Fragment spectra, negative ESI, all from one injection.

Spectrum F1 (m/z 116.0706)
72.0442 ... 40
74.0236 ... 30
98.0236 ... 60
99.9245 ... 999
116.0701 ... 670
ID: C5H10NO2-; most likely C5H11NO2 as [M-H]-. No structure assigned. The spectrum may be mixed. It comes off at 271 s. Energy setting: 40.

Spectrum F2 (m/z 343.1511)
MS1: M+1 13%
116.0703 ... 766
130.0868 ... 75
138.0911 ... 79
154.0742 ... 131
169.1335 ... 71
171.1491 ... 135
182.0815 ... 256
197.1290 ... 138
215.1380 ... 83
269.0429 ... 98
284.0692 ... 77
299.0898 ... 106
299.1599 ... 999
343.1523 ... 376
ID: Tentative composition C15H23N2O7-. It comes off at 274 s. Energy setting: 40.
Fragment ions: 299.1599 C14H23N2O5- (loss of CO2) | 215.1380 C10H19N2O3- | 197.1290 C10H17N2O2- | 182.0815 C9H12NO3- | 171.1491 C9H19N2O- | 169.1335 C9H17N2O- | 138.0911 C8H12NO- | 130.0868 C6H12NO2- | 116.0703 C5H10NO2-

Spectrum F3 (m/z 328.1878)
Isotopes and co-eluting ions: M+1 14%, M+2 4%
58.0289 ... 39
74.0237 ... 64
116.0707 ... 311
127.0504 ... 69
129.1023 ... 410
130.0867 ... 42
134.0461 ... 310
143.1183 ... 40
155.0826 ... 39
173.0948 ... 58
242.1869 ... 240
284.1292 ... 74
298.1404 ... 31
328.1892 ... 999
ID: Mass differences fit C3H2O3 to 242.1869. By mass alone: 116.0707 C5H10NO2-, 74.0237 C2H4NO2-, 58.0289 C2H4NO-. It comes off at 272 s. Energy setting: 40.

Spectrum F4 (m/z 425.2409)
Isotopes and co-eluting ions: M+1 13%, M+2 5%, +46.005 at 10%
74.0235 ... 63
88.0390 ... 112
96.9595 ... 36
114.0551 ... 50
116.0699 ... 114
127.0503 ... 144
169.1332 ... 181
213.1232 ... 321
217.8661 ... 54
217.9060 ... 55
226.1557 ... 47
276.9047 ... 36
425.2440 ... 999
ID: By mass alone: 116.0699 C5H10NO2-, 114.0551 C5H8NO2-, 88.0390 C3H6NO2-, 74.0235 C2H4NO2-. Tentative formulas, best first: C20H33N4O6- 0.11. It comes off at 273 s. Energy setting: 40.

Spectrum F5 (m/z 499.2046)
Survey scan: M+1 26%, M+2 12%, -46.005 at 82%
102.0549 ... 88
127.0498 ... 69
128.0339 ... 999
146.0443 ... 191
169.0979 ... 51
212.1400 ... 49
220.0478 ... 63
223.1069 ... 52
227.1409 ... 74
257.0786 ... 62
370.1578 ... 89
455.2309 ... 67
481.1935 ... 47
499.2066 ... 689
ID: By mass alone: 128.0339 C5H6NO3-, 102.0549 C4H8NO2-. Tentative formulas, best first: C21H31N4O10- 0.27. It comes off at 271 s. Energy setting: 40.

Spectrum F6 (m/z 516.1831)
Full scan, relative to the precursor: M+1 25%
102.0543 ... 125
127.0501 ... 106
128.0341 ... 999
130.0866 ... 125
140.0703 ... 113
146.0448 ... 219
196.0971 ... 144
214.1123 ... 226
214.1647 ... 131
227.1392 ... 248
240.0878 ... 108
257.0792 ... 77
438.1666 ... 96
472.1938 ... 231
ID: By mass alone: 128.0341 C5H6NO3-, 102.0543 C4H8NO2-. It comes off at 273 s. Energy setting: 40.

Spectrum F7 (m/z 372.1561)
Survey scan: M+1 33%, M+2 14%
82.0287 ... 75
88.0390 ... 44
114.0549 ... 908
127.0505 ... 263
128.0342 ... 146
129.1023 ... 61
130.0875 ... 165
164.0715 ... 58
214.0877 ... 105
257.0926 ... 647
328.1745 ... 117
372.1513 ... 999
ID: Tentative formulas, best first: C19H22N3O5- 0.70. If right, neutral C19H23N3O5, [M-H]-. If C19H22N3O5-: peaks explained: 257.0926 C14H13N2O3-, 164.0715 C9H10NO2-, 130.0875 C6H12NO2-, 129.1023 C6H13N2O-, 128.0342 C5H6NO3-, 127.0505 C5H7N2O2-, 114.0549 C5H8NO2-, 88.0390 C3H6NO2-, 82.0287 C4H4NO-. It comes off at 271 s. Energy setting: 40.

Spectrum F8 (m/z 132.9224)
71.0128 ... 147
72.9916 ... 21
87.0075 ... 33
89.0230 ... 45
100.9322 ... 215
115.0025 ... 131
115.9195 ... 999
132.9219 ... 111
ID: Not annotated. The spectrum may be mixed. It comes off at 272 s. Energy setting: 40.

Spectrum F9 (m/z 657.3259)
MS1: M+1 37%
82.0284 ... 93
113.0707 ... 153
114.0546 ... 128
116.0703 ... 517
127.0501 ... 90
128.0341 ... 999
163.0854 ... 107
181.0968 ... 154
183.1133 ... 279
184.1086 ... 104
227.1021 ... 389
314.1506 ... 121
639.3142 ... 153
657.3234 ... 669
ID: C32H45N6O9-; most likely C32H46N6O9 as [M-H]-. No structure assigned. It comes off at 273 s. Energy setting: 40.
Ranked candidates for C32H46N6O9 [M-H]-: CC(N)C(=O)N1CCCC1C(=O)NC(Cc1ccccc1)C(=O)N1CCCC1C(=O)NC(CCC(=O)O)C(=O)NC(C(=O)O)C(C)C (in silico) (0.15) | not listed (0.85)
Fragment ions: 657.3234 C32H45N6O9- precursor | 639.3142 C32H43N6O8- (loss of H2O) | 183.1133 C9H15N2O2- | 181.0968 C9H13N2O2- | 163.0854 C9H11N2O- | 128.0341 C5H6NO3- | 127.0501 C5H7N2O2- | 116.0703 C5H10NO2- | 114.0546 C5H8NO2- | 113.0707 C5H9N2O- | 82.0284 C4H4NO-

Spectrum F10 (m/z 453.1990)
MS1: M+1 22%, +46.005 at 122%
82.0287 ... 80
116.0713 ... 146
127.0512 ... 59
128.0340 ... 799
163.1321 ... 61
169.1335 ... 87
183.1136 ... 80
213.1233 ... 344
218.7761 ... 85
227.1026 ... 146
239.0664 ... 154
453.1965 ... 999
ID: Reads as magnesium adduct ion (MgC18H36NO8Cl-). It comes off at 271 s. Energy setting: 40.

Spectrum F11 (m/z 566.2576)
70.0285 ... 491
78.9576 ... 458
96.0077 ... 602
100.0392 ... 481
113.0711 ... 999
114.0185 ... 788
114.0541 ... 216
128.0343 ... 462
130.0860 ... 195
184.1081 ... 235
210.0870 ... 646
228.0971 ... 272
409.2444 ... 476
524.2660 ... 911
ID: By mass alone: 128.0343 C5H6NO3-, 114.0185 C4H4NO3-, 113.0711 C5H9N2O-, 70.0285 C3H4NO-. The spectrum may be mixed. It comes off at 270 s. Energy setting: 40.

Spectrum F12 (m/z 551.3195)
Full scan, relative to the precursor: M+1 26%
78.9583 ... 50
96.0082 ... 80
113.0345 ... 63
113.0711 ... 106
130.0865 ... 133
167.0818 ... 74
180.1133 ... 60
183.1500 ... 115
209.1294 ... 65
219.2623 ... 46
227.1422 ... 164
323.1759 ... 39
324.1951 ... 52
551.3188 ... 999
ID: [M-H]- of C26H44N6O7; a weak lead is CCC(C)C(NC(=O)C(N)CC(N)=O)C(=O)N1CCCC1C(=O)N1CCCC1C(=O)NC(CC(C)C)C(=O)O or something close to it. It comes off at 272 s. Energy setting: 40.
Fragment ions: 551.3188 C26H43N6O7- precursor | 324.1951 C21H26NO2- | 227.1422 C16H19O- | 209.1294 C11H17N2O2- | 183.1500 C10H19N2O- | 180.1133 C9H14N3O- | 167.0818 C8H11N2O2- | 130.0865 C6H12NO2- | 113.0711 C5H9N2O- | 113.0345 C4H5N2O2- | 96.0082 C4H2NO2-

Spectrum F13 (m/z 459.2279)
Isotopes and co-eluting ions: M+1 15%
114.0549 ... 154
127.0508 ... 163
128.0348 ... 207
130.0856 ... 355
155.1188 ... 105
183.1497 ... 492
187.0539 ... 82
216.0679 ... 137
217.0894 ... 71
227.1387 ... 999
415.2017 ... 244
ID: By mass alone: 155.1188 C8H15N2O-, 114.0549 C5H8NO2-. Tentative formulas, best first: C28H31N2O4- 0.46. It comes off at 270 s. Energy setting: 40.

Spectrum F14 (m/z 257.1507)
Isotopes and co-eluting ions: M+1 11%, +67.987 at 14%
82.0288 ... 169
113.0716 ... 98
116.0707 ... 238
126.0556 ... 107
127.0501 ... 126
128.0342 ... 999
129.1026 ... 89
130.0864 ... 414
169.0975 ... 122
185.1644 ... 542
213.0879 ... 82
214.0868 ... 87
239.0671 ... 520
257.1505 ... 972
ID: C12H21N2O4-; most likely C12H22N2O4 as [M-H]-. No structure assigned. Class: Carboxylic acids and derivatives. It comes off at 272 s. Energy setting: 40.
Fragment ions: 257.1505 C12H21N2O4- precursor | 213.0879 C9H13N2O4- (loss of C3H8) | 185.1644 C10H21N2O- (loss of C2O3) | 169.0975 C8H13N2O2- (loss of C4H8O2) | 130.0864 C6H12NO2- | 129.1026 C6H13N2O- | 128.0342 C5H6NO3- | 127.0501 C5H7N2O2- | 126.0556 C6H8NO2- | 116.0707 C5H10NO2- | 113.0716 C5H9N2O- | 82.0288 C4H4NO-

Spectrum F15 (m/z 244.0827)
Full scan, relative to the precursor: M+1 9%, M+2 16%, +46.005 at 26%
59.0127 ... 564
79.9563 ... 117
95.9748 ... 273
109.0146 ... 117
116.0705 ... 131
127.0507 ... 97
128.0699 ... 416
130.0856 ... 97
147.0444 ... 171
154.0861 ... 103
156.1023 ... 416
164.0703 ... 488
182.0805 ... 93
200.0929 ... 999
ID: Tentative composition C10H14NO6-. A better scan would help confirm this. It comes off at 273 s. Energy setting: 40.
Fragment ions: 182.0805 C9H12NO3- (loss of CH2O3) | 164.0703 C9H10NO2- (loss of CH4O4) | 156.1023 C8H14NO2- (loss of C2O4) | 154.0861 C8H12NO2- (loss of C2H2O4) | 147.0444 C9H7O2- (loss of CH7NO4) | 130.0856 C6H12NO2- | 128.0699 C6H10NO2- | 116.0705 C5H10NO2- | 109.0146 C2H5O5- | 59.0127 C2H3O2-

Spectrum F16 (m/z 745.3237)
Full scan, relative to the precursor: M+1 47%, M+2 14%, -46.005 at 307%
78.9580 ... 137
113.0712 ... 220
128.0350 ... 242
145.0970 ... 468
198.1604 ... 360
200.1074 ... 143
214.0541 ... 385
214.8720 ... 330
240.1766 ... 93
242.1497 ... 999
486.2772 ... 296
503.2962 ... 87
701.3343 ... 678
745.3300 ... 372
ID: By mass alone: 113.0712 C5H9N2O-. It comes off at 270 s. Energy setting: 40.

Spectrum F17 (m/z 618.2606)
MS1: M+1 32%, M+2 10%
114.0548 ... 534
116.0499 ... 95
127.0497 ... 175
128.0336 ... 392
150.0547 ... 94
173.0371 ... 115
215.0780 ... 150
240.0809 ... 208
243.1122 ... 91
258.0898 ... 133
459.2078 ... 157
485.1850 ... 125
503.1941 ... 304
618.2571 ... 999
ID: By mass alone: 116.0499 C8H6N-, 114.0548 C5H8NO2-. Tentative formulas, best first: C37H36N3O6- 0.08. It comes off at 271 s. Energy setting: 40.

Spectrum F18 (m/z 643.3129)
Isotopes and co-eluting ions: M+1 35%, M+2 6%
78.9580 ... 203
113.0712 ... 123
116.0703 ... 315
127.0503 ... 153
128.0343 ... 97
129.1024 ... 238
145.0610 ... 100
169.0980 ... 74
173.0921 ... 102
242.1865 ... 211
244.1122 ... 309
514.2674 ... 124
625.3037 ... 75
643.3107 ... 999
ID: Tentative composition C28H47N6O9S-. It comes off at 271 s. Energy setting: 40.
Ranked candidates for C28H48N6O9S [M-H]-: CCC(C)C(NC(=O)C(CCSC)NC(=O)C1CCCN1C(=O)C(N)CCC(=O)O)C(=O)NCC(=O)NC(C(=O)O)C(C)C (0.20) | not listed (0.80)
Fragment ions: 643.3107 C28H47N6O9S- precursor | 514.2674 C23H40N5O6S- | 173.0921 C7H13N2O3- | 169.0980 C8H13N2O2- | 145.0610 C5H9N2O3- | 129.1024 C6H13N2O- | 128.0343 C5H6NO3- | 127.0503 C5H7N2O2- | 116.0703 C5H10NO2- | 113.0712 C5H9N2O-

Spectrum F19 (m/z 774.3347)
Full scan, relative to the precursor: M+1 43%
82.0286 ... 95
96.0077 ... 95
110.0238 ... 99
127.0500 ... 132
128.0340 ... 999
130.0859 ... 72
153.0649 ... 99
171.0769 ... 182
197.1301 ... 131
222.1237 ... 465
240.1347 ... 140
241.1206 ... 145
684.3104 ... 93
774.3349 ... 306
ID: Tentative composition C35H48N7O13-. A better scan would help confirm this. It comes off at 271 s. Energy setting: 40.
Fragment ions: 222.1237 C11H16N3O2- | 171.0769 C7H11N2O3- | 153.0649 C7H9N2O2- | 130.0859 C6H12NO2- | 128.0340 C5H6NO3- | 127.0500 C5H7N2O2- | 110.0238 C5H4NO2- | 96.0077 C4H2NO2- | 82.0286 C4H4NO-

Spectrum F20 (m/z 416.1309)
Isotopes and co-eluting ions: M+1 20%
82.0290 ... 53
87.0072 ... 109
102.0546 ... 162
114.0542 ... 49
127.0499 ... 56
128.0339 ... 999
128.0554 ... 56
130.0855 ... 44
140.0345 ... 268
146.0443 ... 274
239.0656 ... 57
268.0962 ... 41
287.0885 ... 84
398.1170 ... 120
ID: C16H22N3O10-; most likely C16H23N3O10 as [M-H]-. No structure assigned. It comes off at 271 s. Energy setting: 40.
Fragment ions: 398.1170 C16H20N3O9- (loss of H2O) | 239.0656 C10H11N2O5- | 146.0443 C5H8NO4- | 140.0345 C6H6NO3- | 130.0855 C6H12NO2- | 128.0339 C5H6NO3- | 127.0499 C5H7N2O2- | 114.0542 C5H8NO2- | 102.0546 C4H8NO2- | 87.0072 C3H3O3- | 82.0290 C4H4NO-

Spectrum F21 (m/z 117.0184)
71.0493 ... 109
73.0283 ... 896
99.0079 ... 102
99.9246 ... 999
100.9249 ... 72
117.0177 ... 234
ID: Tentatively Succinic acid, O=C(O)CCC(=O)O (C4H6O4, [M-H]-). The spectrum may be mixed. It comes off at 273 s. Energy setting: 40.

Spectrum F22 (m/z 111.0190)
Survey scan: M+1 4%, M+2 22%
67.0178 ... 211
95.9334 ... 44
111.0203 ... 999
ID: Composition C4H3N2O2-; not identified further. A better scan would help confirm this. It comes off at 272 s. Energy setting: 40.

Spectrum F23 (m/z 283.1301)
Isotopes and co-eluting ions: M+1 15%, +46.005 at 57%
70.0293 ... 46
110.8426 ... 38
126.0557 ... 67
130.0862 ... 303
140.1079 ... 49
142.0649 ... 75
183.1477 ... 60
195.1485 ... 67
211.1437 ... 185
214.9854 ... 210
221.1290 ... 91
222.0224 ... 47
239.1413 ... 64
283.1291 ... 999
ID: Tentative composition C13H19N2O5-. It comes off at 273 s. Energy setting: 40.
Fragment ions: 283.1291 C13H19N2O5- precursor | 221.1290 C12H17N2O2- (loss of CH2O3) | 211.1437 C11H19N2O2- (loss of C2O3) | 195.1485 C11H19N2O- (loss of C2O4) | 183.1477 C10H19N2O- (loss of C3O4) | 142.0649 C10H8N- | 140.1079 C8H14NO- | 130.0862 C6H12NO2- | 126.0557 C6H8NO2- | 70.0293 C3H4NO-

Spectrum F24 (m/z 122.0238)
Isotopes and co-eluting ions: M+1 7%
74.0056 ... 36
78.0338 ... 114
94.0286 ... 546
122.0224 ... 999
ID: C6H4NO2-; most likely C6H5NO2 as [M-H]-. No structure assigned. It comes off at 273 s. Energy setting: 40.
Fragment ions: 122.0224 C6H4NO2- precursor | 94.0286 C5H4NO- (loss of CO) | 78.0338 C5H4N- (loss of CO2)

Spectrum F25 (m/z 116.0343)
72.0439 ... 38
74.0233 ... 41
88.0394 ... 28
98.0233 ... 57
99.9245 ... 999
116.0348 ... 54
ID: C4H6NO3-; most likely C4H7NO3 as [M-H]-. No structure assigned. The spectrum may be mixed. It comes off at 271 s. Energy setting: 40.

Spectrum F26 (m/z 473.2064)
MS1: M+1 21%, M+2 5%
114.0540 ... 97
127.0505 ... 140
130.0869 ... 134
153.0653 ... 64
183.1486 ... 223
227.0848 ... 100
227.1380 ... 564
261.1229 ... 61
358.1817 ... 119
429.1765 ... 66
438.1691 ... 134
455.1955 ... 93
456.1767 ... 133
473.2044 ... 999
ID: Reads as magnesium adduct ion (MgC18H33N4O9-). It comes off at 271 s. Energy setting: 40.

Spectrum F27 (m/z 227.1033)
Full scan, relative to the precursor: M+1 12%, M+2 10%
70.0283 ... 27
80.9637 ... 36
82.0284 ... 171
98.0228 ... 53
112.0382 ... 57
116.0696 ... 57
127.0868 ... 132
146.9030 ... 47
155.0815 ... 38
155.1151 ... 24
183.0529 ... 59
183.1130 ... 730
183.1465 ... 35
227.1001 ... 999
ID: Likely Pyroglutamylvaline, CC(C)C(NC(=O)C1CCC(=O)N1)C(=O)O or a close isomer (C10H16N2O4, [M-H]-). Class: Carboxylic acids and derivatives. It comes off at 271 s. Energy setting: 40.
Ranked candidates for C10H16N2O4 [M-H]-: Pyroglutamylvaline, CC(C)C(NC(=O)C1CCC(=O)N1)C(=O)O (0.76) | 2-[(5-oxopyrrolidine-2-carbonyl)amino]pentanoic acid, CCCC(NC(=O)C1CCC(=O)N1)C(=O)O (0.04) | not listed (0.20)
Fragment ions: 227.1001 C10H15N2O4- precursor | 183.1130 C9H15N2O2- (loss of CO2) | 155.0815 C7H11N2O2- (loss of C3H4O2) | 127.0868 C6H11N2O- | 116.0696 C5H10NO2- | 112.0382 C5H6NO2- | 98.0228 C4H4NO2- | 82.0284 C4H4NO-

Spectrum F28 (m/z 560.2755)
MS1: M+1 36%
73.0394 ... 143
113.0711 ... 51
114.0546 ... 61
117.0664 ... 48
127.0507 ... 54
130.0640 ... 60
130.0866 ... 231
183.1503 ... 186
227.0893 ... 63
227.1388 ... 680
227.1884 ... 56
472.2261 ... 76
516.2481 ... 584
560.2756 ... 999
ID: Tentative composition C24H42N5O8S-. It comes off at 273 s. Energy setting: 40.
Fragment ions: 560.2756 C24H42N5O8S- precursor | 516.2481 C22H38N5O7S- (loss of C2H4O) | 227.1388 C11H19N2O3- | 130.0866 C6H12NO2- | 130.0640 C9H8N- | 127.0507 C5H7N2O2- | 117.0664 C4H9N2O2- | 114.0546 C5H8NO2- | 113.0711 C5H9N2O- | 73.0394 C2H5N2O-

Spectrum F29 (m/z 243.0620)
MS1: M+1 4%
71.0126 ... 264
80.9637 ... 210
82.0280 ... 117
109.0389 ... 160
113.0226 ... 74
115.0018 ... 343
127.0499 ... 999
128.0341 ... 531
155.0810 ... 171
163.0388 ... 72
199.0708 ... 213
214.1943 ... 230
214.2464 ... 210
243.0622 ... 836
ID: [M-H]- of C9H12N2O6; a weak lead is PyroGlu-Asp, O=C(O)CC(NC(=O)C1CCC(=O)N1)C(=O)O or something close to it. Class: Peptidomimetics. It comes off at 272 s. Energy setting: 40.
Ranked candidates for C9H12N2O6 [M-H]-: PyroGlu-Asp, O=C(O)CC(NC(=O)C1CCC(=O)N1)C(=O)O (0.61) | not listed (0.39)
Fragment ions: 243.0622 C9H11N2O6- precursor | 199.0708 C8H11N2O4- (loss of CO2) | 155.0810 C7H11N2O2- (loss of C2O4) | 128.0341 C5H6NO3- | 127.0499 C5H7N2O2- | 115.0018 C4H3O4- | 113.0226 C5H5O3- | 109.0389 C5H5N2O- | 82.0280 C4H4NO- | 71.0126 C3H3O2-
